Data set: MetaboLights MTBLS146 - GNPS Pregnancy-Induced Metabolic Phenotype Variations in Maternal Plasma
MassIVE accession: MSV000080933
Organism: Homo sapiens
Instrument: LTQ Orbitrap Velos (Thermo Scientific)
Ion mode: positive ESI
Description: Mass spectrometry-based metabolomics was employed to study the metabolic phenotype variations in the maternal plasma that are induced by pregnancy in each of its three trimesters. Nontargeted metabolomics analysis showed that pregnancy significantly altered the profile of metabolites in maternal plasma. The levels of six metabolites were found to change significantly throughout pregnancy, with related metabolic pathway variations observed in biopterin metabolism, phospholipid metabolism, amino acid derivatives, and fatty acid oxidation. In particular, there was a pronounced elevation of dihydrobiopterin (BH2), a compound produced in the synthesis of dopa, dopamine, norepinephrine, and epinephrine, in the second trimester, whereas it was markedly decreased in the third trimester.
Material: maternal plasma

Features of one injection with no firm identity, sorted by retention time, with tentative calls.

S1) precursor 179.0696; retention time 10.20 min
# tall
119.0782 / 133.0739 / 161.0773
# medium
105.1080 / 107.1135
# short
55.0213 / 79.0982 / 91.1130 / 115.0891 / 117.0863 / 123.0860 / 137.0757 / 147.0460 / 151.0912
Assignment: Tentative composition C10H11O3+. This scan alone may not settle the call. Some main peaks are unassigned, so the spectrum may be mixed.

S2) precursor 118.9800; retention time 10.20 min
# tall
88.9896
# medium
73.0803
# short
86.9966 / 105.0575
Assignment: Likely inorganic or metal-containing ion. This scan alone may not settle the call.

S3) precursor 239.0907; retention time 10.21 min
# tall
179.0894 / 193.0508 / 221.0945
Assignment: Tentative composition C12H15O5+. This scan alone may not settle the call. Some main peaks are unassigned, so the spectrum may be mixed.

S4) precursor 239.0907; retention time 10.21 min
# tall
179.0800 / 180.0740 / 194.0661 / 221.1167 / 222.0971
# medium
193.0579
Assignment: Tentative composition C12H15O5+. This scan alone may not settle the call. Some main peaks are unassigned, so the spectrum may be mixed.

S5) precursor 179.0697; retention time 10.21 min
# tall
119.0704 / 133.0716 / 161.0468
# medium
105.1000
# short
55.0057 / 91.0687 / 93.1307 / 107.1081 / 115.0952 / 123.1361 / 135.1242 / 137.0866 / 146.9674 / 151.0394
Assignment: Tentative composition C10H11O3+. This scan alone may not settle the call. Some main peaks are unassigned, so the spectrum may be mixed.

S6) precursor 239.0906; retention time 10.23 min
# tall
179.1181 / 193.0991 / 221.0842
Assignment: Ion formula C12H15O5+; adduct and structure open. This scan alone may not settle the call. Some main peaks are unassigned, so the spectrum may be mixed.

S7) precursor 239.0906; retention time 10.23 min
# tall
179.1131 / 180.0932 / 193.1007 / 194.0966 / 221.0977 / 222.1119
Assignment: Tentative composition C12H15O5+. This scan alone may not settle the call. Some main peaks are unassigned, so the spectrum may be mixed.

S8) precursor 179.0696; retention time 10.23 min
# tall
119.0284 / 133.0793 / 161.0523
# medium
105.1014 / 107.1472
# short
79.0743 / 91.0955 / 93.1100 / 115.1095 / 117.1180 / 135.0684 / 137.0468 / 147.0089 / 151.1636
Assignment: Tentative composition C10H11O3+. This scan alone may not settle the call. Some main peaks are unassigned, so the spectrum may be mixed.

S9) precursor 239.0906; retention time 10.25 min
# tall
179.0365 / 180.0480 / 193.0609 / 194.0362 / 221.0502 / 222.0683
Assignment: Tentative composition C12H15O5+. This scan alone may not settle the call. Some main peaks are unassigned, so the spectrum may be mixed.

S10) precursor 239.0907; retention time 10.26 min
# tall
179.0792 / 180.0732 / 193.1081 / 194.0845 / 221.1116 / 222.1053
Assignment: Tentative composition C12H15O5+. This scan alone may not settle the call. Some main peaks are unassigned, so the spectrum may be mixed.

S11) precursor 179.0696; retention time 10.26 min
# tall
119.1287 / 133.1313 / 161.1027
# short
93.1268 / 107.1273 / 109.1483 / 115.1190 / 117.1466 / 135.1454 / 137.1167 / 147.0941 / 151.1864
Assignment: Tentative composition C10H11O3+. This scan alone may not settle the call. Some main peaks are unassigned, so the spectrum may be mixed.

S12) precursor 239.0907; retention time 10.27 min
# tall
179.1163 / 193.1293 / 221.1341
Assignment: Tentative composition C12H15O5+. This scan alone may not settle the call. Some main peaks are unassigned, so the spectrum may be mixed.

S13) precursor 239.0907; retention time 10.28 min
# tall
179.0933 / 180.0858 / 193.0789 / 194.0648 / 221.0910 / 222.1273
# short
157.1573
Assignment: Ion formula C12H15O5+; adduct and structure open. This scan alone may not settle the call. Some main peaks are unassigned, so the spectrum may be mixed.

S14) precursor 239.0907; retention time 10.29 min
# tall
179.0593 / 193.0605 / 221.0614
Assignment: Tentative composition C12H15O5+. This scan alone may not settle the call. Some main peaks are unassigned, so the spectrum may be mixed.

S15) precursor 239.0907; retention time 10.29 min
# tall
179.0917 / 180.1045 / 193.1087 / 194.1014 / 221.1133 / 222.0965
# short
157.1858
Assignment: Tentative composition C12H15O5+. This scan alone may not settle the call. Some main peaks are unassigned, so the spectrum may be mixed.

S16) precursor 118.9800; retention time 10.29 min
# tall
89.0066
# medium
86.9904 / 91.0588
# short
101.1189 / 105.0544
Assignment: Likely inorganic or metal-containing ion. This scan alone may not settle the call.

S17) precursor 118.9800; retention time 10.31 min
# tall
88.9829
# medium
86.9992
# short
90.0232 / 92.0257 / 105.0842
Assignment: Likely inorganic or metal-containing ion. This scan alone may not settle the call.

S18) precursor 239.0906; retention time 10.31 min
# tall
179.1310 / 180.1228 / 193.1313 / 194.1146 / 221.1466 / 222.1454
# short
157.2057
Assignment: Ion formula C12H15O5+; adduct and structure open. This scan alone may not settle the call. Some main peaks are unassigned, so the spectrum may be mixed.

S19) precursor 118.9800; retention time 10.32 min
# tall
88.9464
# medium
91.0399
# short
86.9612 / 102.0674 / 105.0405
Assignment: Likely inorganic or metal-containing ion. This scan alone may not settle the call.

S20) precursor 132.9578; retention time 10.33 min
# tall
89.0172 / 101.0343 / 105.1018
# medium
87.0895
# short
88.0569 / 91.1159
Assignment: Likely inorganic or metal-containing ion. This scan alone may not settle the call.

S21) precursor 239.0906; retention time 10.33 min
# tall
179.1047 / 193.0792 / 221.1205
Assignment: Tentative composition C12H15O5+. This scan alone may not settle the call. Some main peaks are unassigned, so the spectrum may be mixed.

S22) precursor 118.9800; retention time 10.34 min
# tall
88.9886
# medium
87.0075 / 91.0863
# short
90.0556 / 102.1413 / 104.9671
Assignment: Likely inorganic or metal-containing ion. This scan alone may not settle the call.

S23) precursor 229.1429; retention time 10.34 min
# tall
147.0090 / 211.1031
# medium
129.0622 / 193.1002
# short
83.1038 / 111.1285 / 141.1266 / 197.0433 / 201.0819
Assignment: Tentative composition C12H21O4+. This scan alone may not settle the call. Some main peaks are unassigned, so the spectrum may be mixed.

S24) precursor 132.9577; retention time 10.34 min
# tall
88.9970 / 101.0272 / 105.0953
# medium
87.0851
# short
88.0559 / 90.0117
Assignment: Likely inorganic or metal-containing ion. This scan alone may not settle the call.

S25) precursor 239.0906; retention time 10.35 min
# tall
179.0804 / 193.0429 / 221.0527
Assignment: Tentative composition C12H15O5+. This scan alone may not settle the call. Some main peaks are unassigned, so the spectrum may be mixed.

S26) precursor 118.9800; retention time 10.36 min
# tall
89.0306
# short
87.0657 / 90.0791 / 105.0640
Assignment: Likely inorganic or metal-containing ion. This scan alone may not settle the call.

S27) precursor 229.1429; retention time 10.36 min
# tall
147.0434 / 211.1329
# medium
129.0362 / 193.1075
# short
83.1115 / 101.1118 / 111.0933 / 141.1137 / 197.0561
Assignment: Likely formula C12H20O4 ([M+H]+, ion C12H21O4+). This scan alone may not settle the call.
Assigned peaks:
m/z 211.1329 C12H19O3+

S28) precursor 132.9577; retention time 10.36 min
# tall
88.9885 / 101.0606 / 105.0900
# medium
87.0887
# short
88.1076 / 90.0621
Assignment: Likely inorganic or metal-containing ion. This scan alone may not settle the call.

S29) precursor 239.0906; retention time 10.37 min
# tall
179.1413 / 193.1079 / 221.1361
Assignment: Ion formula C12H15O5+; adduct and structure open. This scan alone may not settle the call. Some main peaks are unassigned, so the spectrum may be mixed.
